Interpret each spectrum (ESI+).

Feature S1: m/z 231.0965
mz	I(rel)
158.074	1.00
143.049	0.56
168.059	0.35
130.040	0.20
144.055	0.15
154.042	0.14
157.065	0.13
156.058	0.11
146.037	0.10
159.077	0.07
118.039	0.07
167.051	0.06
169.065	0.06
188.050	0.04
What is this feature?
No confident formula. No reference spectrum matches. tR 111 s.

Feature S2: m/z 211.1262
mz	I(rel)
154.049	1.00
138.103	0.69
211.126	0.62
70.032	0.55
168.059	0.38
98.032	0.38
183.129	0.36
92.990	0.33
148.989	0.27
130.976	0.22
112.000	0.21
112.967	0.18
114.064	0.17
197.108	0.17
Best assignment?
No confident formula. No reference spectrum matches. tR 112 s.

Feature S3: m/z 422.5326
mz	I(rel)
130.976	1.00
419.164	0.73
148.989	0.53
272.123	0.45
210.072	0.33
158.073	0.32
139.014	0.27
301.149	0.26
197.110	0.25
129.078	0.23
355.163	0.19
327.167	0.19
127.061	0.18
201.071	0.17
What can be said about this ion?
Reads as inorganic or metal-containing ion. This scan alone may not settle the call. (p = 0.78). tR 115 s.

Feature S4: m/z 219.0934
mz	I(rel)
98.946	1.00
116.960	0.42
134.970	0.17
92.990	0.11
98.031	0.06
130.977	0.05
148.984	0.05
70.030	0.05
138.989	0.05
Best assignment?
Reads as inorganic or metal-containing ion. (p = 0.80). tR 116 s.

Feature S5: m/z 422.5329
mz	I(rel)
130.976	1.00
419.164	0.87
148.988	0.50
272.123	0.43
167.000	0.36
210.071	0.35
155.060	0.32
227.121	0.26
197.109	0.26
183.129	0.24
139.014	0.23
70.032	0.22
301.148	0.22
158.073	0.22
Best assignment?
Reads as inorganic or metal-containing ion. This scan alone may not settle the call. (p = 0.78). tR 116 s.

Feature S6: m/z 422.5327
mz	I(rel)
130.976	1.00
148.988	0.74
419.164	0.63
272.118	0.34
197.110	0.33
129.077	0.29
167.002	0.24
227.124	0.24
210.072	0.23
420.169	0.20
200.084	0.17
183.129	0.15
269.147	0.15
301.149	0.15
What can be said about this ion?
Reads as inorganic or metal-containing ion. This scan alone may not settle the call. (p = 0.78). tR 117 s.

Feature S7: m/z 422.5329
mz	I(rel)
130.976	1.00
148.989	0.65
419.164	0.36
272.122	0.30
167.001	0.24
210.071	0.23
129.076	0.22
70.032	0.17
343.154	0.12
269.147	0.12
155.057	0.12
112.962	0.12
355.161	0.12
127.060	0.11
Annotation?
Reads as inorganic or metal-containing ion. This scan alone may not settle the call. (p = 0.78). tR 121 s.

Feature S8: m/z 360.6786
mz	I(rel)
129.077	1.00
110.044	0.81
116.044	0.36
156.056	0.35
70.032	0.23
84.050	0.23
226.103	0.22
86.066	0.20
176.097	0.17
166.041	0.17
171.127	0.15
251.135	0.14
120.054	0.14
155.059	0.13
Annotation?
Fragments with one fitting formula: 156.056 C9H6N3+. No confident formula. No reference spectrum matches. tR 130 s.

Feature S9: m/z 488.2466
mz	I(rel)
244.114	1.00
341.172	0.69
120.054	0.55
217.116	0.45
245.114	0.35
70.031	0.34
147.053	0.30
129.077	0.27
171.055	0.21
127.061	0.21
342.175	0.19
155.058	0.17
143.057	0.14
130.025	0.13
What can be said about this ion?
No confident formula. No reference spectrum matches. tR 134 s.

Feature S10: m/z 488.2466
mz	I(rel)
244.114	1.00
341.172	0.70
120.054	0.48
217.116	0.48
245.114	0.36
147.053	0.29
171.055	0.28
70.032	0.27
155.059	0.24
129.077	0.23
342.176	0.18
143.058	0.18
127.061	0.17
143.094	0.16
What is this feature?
No confident formula. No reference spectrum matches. tR 136 s.

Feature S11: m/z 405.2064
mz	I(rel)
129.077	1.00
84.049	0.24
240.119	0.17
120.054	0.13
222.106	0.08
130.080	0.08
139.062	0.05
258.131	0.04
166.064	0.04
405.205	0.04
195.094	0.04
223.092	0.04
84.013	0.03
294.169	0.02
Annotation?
Likely magnesium adduct ion: MgC14H34N2O8Na+. (p = 0.58). tR 137 s.

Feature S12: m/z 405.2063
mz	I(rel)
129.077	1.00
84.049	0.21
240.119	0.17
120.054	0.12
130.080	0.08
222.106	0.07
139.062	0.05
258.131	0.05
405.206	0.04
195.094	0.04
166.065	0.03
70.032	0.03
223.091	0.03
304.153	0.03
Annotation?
Likely magnesium adduct ion: MgC14H34N2O8Na+. (p = 0.58). tR 138 s.

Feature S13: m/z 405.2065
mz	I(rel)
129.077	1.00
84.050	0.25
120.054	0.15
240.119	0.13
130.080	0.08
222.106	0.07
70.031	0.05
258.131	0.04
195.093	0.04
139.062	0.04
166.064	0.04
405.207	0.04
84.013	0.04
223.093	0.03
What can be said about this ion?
Likely magnesium adduct ion: MgC14H34N2O8Na+. (p = 0.58). tR 140 s.

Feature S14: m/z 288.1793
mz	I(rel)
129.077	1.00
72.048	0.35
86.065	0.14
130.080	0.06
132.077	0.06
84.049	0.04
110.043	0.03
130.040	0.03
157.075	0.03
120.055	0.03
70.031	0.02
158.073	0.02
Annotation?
Likely magnesium adduct ion: MgC13H28O5+. (p = 0.64). tR 142 s.

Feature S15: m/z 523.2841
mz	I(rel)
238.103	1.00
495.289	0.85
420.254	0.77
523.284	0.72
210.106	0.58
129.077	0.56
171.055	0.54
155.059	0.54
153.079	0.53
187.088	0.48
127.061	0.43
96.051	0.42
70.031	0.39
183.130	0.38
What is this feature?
Mass differences fit CO to 495.289. No confident formula. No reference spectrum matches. tR 142 s.

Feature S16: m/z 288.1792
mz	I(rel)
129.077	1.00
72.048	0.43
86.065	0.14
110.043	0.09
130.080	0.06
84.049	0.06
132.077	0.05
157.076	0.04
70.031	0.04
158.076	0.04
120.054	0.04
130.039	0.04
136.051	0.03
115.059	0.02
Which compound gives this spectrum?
Likely magnesium adduct ion: MgC13H28O5+. (p = 0.64). tR 144 s.

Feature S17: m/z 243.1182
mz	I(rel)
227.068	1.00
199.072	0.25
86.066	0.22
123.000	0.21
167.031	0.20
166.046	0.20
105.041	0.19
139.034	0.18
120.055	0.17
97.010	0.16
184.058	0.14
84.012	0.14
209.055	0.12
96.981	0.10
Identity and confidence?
No confident formula. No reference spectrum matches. tR 152 s.

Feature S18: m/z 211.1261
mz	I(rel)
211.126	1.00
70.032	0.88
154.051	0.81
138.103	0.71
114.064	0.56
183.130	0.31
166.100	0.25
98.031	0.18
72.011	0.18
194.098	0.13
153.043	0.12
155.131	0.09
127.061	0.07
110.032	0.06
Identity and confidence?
Mass differences fit NH3 to 194.098, CO to 183.130. No confident formula. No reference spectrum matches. tR 161 s.

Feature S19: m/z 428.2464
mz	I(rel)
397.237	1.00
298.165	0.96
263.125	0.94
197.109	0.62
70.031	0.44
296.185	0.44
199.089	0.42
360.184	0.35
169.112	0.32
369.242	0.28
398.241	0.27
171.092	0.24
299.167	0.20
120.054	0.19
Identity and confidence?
Mass differences fit C5H8 to 360.184. Fragments with one fitting formula: 171.092 C11H11N2+. No confident formula. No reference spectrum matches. tR 201 s.

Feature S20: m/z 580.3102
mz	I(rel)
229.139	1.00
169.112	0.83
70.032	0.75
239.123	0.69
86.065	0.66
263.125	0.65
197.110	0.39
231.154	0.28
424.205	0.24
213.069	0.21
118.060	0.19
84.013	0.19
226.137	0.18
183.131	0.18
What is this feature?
No confident formula. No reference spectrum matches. tR 230 s.

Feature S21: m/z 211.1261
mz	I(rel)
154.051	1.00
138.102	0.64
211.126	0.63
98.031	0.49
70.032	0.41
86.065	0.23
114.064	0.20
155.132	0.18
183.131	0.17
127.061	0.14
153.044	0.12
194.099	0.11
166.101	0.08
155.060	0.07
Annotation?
Mass differences fit NH3 to 194.099, CO to 183.131. No confident formula. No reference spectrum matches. tR 234 s.

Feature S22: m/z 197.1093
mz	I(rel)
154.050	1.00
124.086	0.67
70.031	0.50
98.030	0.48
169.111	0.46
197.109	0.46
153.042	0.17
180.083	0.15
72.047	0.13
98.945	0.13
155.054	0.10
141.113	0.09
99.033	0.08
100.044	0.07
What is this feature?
Mass differences fit NH3 to 180.083. No confident formula. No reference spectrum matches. tR 236 s.

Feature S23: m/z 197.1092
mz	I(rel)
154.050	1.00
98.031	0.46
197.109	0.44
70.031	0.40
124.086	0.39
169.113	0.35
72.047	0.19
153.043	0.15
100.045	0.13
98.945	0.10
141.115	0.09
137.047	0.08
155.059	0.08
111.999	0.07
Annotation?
Mass differences fit CO to 169.113. No confident formula. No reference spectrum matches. tR 237 s.

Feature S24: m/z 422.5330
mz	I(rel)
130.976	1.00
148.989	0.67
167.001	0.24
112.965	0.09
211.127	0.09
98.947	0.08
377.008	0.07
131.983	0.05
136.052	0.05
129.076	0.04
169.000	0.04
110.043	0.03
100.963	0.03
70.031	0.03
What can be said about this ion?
Reads as inorganic or metal-containing ion. (p = 0.80). tR 241 s.

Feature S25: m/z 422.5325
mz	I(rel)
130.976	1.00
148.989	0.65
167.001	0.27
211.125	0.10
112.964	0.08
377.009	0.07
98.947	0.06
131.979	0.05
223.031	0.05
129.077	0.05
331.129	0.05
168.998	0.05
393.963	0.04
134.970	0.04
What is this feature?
Reads as inorganic or metal-containing ion. (p = 0.80). tR 242 s.

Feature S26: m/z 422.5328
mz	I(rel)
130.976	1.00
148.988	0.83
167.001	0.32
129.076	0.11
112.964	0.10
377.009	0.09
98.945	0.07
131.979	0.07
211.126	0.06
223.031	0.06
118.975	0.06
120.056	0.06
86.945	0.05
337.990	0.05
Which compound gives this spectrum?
Reads as inorganic or metal-containing ion. (p = 0.80). tR 244 s.

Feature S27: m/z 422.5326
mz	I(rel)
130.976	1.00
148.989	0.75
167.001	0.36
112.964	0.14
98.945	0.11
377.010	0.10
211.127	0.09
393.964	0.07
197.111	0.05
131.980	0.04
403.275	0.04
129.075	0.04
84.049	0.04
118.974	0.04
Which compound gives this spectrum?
Reads as inorganic or metal-containing ion. (p = 0.80). tR 245 s.

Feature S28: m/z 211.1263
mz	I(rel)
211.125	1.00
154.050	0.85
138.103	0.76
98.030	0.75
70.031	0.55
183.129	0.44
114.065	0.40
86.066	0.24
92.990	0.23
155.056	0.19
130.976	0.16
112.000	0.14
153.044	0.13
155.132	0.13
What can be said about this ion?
No confident formula. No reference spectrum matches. tR 273 s.

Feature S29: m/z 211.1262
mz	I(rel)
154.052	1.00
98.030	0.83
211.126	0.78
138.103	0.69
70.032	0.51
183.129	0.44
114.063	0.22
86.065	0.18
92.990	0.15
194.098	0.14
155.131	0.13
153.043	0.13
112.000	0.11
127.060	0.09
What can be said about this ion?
Mass differences fit NH3 to 194.098. No confident formula. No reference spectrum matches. tR 276 s.

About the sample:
Species: Staphylococcus sp.
Acquired on: impact HD
Preparation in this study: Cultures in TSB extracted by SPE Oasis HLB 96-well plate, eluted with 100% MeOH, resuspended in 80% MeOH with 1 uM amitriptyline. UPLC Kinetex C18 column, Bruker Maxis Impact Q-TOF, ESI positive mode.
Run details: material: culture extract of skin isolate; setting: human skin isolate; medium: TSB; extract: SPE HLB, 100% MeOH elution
Data set: Human Skin Microbiome Isolates
Tags: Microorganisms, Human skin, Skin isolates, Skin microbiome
